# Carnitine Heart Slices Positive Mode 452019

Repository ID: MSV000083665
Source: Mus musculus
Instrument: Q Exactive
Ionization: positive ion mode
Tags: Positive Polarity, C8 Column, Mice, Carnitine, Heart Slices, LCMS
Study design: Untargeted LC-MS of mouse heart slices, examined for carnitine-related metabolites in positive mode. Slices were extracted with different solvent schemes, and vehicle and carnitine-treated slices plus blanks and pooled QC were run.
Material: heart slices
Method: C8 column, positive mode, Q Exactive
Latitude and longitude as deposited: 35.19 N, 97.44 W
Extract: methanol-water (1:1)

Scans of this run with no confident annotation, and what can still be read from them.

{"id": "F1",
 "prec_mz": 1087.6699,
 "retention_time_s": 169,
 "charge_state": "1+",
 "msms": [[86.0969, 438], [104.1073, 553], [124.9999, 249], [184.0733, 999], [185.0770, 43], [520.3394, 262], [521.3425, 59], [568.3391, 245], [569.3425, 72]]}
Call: Fragment formulas: 184.0733 C5H15NO4P+, 124.9999 C2H6O4P+, 104.1073 C5H14NO+, 86.0969 C5H12N+. Best ion formula, uncertain: C56H101N2O14P2+.

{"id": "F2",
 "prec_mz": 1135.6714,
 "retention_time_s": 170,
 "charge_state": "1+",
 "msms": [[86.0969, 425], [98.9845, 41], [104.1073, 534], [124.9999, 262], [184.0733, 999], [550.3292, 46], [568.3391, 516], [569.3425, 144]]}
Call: Peaks explained: 184.0733 C5H15NO4P+, 104.1073 C5H14NO+, 86.0969 C5H12N+. Best ion formula, uncertain: C60H101N2O14P2+. Likely class: Glycerophospholipids.

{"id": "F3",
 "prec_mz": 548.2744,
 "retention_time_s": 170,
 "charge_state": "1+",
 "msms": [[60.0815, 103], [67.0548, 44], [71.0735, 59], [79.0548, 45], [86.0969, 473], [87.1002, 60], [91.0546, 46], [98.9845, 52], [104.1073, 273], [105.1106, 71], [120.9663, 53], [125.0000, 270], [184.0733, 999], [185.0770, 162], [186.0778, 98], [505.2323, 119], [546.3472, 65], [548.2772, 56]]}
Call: Fragments: 505.2323 C25H39NaO7P+, 104.1073 C5H14NO+, 86.0969 C5H12N+. Best ion formula, uncertain: C27H44NNaO7P+.

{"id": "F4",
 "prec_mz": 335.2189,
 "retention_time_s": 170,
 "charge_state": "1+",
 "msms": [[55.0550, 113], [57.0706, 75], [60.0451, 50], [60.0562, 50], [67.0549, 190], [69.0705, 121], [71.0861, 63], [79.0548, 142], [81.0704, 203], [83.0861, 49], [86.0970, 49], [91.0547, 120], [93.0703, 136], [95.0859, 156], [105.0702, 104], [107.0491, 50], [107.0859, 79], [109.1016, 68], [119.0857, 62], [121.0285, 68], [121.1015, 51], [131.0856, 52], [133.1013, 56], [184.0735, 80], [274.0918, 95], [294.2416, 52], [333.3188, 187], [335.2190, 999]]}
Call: Small ions: 95.0859 C7H11+, 81.0704 C6H9+, 67.0549 C5H7+. Formula: undetermined. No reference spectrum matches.

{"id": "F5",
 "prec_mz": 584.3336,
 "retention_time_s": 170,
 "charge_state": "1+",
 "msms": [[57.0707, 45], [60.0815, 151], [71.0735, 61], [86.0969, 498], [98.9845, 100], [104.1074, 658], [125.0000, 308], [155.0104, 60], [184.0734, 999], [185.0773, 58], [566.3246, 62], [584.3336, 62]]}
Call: Assigned ions: 184.0734 C5H15NO4P+, 125.0000 C2H6O4P+, 104.1074 C5H14NO+, 98.9845 H4O4P+, 86.0969 C5H12N+, 60.0815 C3H10N+. Tentatively the lipid LPC 22:6;O (C30H50NO8P, [M+H]+).

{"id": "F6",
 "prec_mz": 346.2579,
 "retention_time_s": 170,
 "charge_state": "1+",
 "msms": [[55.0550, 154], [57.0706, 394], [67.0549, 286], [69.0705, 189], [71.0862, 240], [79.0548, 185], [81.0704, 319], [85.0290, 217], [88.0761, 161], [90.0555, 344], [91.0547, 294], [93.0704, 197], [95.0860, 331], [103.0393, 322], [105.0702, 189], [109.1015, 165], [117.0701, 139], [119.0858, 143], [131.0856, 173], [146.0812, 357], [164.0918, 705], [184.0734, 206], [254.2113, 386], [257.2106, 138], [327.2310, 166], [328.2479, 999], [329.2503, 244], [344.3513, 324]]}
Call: Precursor loses H2O to 328.2479. Fragment formulas: 328.2479 C18H34NO4+, 164.0918 C6H14NO4+, 57.0706 C4H9+. [M+H]+ of C18H35NO5; a weak lead is 2,3-dihydroxypropyl 2-[dodecanoyl(methyl)amino]acetate, CCCCCCCCCCCC(=O)N(C)CC(=O)OCC(O)CO or something close to it.
Chance of each structure for C18H35NO5 [M+H]+: 2,3-dihydroxypropyl 2-[dodecanoyl(methyl)amino]acetate, CCCCCCCCCCCC(=O)N(C)CC(=O)OCC(O)CO 0.69; other 0.31

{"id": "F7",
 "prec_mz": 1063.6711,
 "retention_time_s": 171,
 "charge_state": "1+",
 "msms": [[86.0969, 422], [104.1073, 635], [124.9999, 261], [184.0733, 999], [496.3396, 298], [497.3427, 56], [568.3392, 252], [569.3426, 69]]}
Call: Main product ions: 184.0733 C5H15NO4P+, 124.9999 C2H6O4P+, 104.1073 C5H14NO+, 86.0969 C5H12N+. Best ion formula, uncertain: C54H101N2O14P2+.

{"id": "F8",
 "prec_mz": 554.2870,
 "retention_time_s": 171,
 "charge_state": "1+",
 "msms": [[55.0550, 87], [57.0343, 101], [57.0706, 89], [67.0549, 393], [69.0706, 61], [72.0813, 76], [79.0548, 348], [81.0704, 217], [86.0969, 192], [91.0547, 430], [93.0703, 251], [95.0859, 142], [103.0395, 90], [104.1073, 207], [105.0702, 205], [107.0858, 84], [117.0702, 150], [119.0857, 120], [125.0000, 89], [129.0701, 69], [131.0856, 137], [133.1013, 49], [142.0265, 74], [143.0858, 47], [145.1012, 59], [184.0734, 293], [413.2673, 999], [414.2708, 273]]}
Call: Small ions: 91.0547 C7H7+, 79.0548 C6H7+, 67.0549 C5H7+. Formula candidates: C28H45NO8P+, score 0.34. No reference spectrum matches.

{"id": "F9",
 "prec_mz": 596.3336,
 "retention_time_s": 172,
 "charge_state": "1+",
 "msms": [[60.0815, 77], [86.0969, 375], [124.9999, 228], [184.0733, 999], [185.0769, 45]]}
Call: Small ions: 86.0969 C5H12N+, 60.0815 C3H10N+. Formula: undetermined. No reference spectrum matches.

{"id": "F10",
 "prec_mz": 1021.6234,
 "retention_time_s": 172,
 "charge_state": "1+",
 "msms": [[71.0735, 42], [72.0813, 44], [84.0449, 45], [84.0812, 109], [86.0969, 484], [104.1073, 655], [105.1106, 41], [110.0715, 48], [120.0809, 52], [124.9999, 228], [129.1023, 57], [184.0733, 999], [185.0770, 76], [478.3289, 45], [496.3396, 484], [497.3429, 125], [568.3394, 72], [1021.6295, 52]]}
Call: Small ions: 104.1073 C5H14NO+, 86.0969 C5H12N+, 84.0812 C5H10N+. Formula: undetermined. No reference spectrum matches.

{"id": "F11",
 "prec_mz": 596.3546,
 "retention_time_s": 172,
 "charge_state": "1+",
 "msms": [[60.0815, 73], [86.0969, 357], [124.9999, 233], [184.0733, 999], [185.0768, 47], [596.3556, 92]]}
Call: Fragments: 184.0733 C5H15NO4P+, 124.9999 C2H6O4P+, 86.0969 C5H12N+, 60.0815 C3H10N+. Likely the lipid PC 20:1;O2 (C28H54NO10P, [M+H]+).

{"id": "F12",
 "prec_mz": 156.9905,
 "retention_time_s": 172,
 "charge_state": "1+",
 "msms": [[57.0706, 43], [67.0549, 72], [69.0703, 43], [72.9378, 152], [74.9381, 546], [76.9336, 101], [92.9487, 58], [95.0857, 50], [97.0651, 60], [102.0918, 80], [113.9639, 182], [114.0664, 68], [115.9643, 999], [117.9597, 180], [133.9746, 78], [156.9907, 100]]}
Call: Reads as inorganic or metal-containing ion. This scan alone may not settle the call.

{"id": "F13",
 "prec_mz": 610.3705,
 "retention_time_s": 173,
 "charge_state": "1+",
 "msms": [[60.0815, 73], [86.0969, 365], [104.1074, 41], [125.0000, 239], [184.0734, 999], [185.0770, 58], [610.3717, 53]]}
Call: Fragments: 184.0734 C5H15NO4P+, 125.0000 C2H6O4P+, 86.0969 C5H12N+. Tentatively the lipid PC 21:1;O2 (C29H56NO10P, [M+H]+).

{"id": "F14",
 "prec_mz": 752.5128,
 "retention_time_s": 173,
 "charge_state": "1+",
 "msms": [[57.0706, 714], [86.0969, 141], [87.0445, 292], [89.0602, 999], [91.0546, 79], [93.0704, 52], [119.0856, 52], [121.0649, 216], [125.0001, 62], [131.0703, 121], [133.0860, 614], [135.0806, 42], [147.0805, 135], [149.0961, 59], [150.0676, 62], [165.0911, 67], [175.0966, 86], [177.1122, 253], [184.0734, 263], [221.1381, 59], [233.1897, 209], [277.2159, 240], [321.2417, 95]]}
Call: Fragments: 133.0860 C6H13O3+, 89.0602 C4H9O2+, 57.0706 C4H9+. Likely CC(C)(C)CC(C)(C)c1ccc(OCCOCCOCCOCCOCCOCCOCCOCCOCCOCCOCCOCCO)cc1 (C38H70O13, [M+NH4]+). Likely class: Benzene and substituted derivatives.
Chance of each structure for C38H70O13 [M+NH4]+: CC(C)(C)CC(C)(C)c1ccc(OCCOCCOCCOCCOCCOCCOCCOCCOCCOCCOCCOCCO)cc1 0.73; CCCCCCCCc1ccc(OCCOCCOCCOCCOCCOCCOCCOCCOCCOCCOCCOCCO)cc1 0.04; other 0.23

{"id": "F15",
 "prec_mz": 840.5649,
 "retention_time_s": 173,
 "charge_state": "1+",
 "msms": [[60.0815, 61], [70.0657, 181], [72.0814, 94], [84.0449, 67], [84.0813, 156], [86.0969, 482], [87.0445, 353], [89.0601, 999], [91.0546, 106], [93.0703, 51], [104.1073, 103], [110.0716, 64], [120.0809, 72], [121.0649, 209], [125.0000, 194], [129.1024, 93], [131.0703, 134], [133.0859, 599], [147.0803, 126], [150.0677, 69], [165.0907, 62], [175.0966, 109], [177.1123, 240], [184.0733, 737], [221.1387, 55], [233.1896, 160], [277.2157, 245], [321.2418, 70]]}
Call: Small ions: 89.0601 C4H9O2+, 87.0445 C4H7O2+, 86.0969 C5H12N+. Formula: undetermined. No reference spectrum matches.

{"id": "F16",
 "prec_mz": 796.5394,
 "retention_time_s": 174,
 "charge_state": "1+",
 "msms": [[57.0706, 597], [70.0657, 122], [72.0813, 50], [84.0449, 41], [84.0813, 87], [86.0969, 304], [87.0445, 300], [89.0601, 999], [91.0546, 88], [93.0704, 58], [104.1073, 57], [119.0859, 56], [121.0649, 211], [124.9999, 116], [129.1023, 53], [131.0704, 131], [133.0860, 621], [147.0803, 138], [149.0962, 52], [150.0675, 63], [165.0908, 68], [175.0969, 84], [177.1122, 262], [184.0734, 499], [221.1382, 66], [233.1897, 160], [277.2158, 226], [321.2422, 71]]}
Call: Small ions: 89.0601 C4H9O2+, 86.0969 C5H12N+, 57.0706 C4H9+. Formula: undetermined. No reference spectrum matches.

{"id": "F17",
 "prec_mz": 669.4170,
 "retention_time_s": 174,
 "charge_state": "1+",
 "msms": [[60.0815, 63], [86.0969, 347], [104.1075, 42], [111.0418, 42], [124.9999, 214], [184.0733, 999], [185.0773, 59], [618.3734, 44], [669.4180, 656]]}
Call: Small ions: 86.0969 C5H12N+, 60.0815 C3H10N+. Formula: undetermined. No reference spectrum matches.

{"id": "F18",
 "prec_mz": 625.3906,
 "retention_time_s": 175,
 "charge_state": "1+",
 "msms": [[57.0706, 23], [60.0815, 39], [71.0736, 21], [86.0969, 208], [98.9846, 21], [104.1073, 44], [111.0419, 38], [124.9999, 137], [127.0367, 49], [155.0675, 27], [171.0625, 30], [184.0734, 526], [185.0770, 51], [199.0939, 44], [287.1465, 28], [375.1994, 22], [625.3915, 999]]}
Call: Tentatively the lipid PC 22:1;O2 (C30H58NO10P, [M+H]+). The selected precursor is its M+1 isotope peak.

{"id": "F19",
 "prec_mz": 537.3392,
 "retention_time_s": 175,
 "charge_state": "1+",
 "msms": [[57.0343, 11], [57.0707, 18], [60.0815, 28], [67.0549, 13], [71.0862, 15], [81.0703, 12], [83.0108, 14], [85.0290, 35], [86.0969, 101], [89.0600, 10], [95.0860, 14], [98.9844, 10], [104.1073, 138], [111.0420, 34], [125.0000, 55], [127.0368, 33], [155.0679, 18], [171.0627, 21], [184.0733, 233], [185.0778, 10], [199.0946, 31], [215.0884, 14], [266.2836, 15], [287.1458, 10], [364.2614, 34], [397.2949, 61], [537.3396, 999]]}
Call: Small ions: 104.1073 C5H14NO+, 86.0969 C5H12N+, 85.0290 C4H5O2+. Formula: undetermined. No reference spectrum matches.
